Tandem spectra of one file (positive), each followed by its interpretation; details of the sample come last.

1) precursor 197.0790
73.0287 11 C3H5O2+
93.0700 18 C7H9+
97.0649 17 C6H9O+
106.9921 15
107.0857 14
109.0650 23 C7H9O+
109.1015 16
123.0419 100 C5H8NaO2+
123.0808 23
125.0027 15
125.0212 13 C4H6NaO3+
133.1014 11
137.0600 12 C8H9O2+
137.0964 29
139.0758 24 C8H11O2+
151.0755 16
153.1389 13
158.0029 14
174.9850 38
179.1070 27
181.0850 10
197.0794 28 C8H14NaO4+ (precursor)
What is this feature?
Best ion formula, uncertain: C8H14NaO4+. This spectrum alone may not be enough to confirm it. (p = 0.53). Observed at 69 s.

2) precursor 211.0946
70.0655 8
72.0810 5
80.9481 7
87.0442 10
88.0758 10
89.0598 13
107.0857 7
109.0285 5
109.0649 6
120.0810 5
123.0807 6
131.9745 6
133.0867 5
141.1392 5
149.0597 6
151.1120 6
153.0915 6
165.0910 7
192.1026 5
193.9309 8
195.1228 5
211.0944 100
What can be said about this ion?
Small ions: 133.0867 C6H13O3+, 120.0810 C8H10N+, 109.0649 C7H9O+, 109.0285 C6H5O2+, 89.0598 C4H9O2+, 88.0758 C4H10NO+, 87.0442 C4H7O2+, 72.0810 C4H10N+, 70.0655 C4H8N+. Possible markers: 133.0867 (polyethylene glycol unit), 120.0810 (phenylalanine immonium), 89.0598 (polyethylene glycol unit). Formula: undetermined. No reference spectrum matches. Observed at 43 s.

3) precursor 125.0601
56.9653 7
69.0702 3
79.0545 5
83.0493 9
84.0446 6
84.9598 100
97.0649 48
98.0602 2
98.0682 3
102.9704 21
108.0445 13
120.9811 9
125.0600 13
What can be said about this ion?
The ion is C7H9O2+. Much of the strong signal is not assigned to this ion. Observed at 33 s.

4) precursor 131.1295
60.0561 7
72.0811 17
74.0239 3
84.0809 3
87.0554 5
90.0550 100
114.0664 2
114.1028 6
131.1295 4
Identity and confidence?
Likely Agmatine, N=C(N)NCCCCN (C5H14N4, [M+H]+). Much of the strong signal is not assigned to this ion. Observed at 14 s.

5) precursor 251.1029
60.0449 5 C2H6NO+
81.0700 3
84.0810 6 C5H10N+
88.0394 26 C3H6NO2+
109.0651 7 C7H9O+
111.0440 3
111.0807 3
115.0756 12 C6H11O2+
120.0811 10 C8H10N+
123.0809 5
139.0760 3
145.9447 3
146.0604 100 C9H8NO+
147.0638 11
163.1116 3
166.0866 15 C9H12NO2+
169.0863 18 C9H13O3+
170.0901 3
187.0969 3
215.0821 3
246.8423 3
251.1022 5 C12H15N2O4+ (precursor)
Identity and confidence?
Ion C12H15N2O4+, likely [M+H]+ of C12H14N2O4; structure open. (p = 0.78). Observed at 54 s.

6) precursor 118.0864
55.0547 1 C4H7+
56.0500 6 C3H6N+
58.0656 6 C3H8N+
58.9538 5
59.0735 6
60.9509 1
71.0688 1
72.0811 4 C4H10N+
74.0603 11 C3H8NO+
76.9642 1
77.0086 1
82.0139 2
83.0837 1
84.0445 1 C4H6NO+
91.8889 1
99.9800 1
100.0244 12
100.1122 9
101.0253 3
102.0551 3 C4H8NO2+
102.0915 2
118.0864 100 C5H12NO2+ (precursor)
What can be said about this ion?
The ion is C5H12NO2+. (p = 0.99). Observed at 13 s.

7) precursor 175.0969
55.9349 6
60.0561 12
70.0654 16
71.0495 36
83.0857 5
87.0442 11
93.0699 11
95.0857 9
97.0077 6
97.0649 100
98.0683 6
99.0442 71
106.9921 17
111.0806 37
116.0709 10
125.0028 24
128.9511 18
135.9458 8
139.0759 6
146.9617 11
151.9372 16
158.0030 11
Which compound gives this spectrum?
Losses from the precursor: CH2O2 + H2O to 111.0806. Small ions: 116.0709 C5H10NO2+, 111.0806 C7H11O+, 99.0442 C5H7O2+, 97.0649 C6H9O+, 95.0857 C7H11+, 87.0442 C4H7O2+, 83.0857 C6H11+, 71.0495 C4H7O+, 70.0654 C4H8N+. Possible markers: 70.0654 (proline immonium). Formula: undetermined. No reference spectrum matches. Observed at 36 s.

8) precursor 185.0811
79.0544 35 C6H7+
81.0701 27 C6H9+
84.9598 36
97.0649 26 C6H9O+
107.0494 28 C7H7O+
109.0650 82 C7H9O+
113.9641 21
114.9565 26
115.9642 18
116.9720 26
117.9799 52
123.0807 31
123.9456 17
125.0600 44 C7H9O2+
126.0554 27
128.9512 23
135.0444 100 C8H7O2+
153.0547 35 C8H9O3+
161.9696 23
163.9403 36
167.0706 17 C9H11O3+
185.0810 16 C9H13O4+ (precursor)
Identity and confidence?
Ion C9H13O4+, likely [M+H]+ of C9H12O4; structure open. (p = 0.76). Observed at 66 s.

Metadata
Sample origin: Mus musculus
MS platform: Q Exactive
Treatment: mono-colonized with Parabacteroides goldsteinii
Material: feces
Title: Mono-Colonized GF Reporter Mice
Tags: Germ-free, Mouse
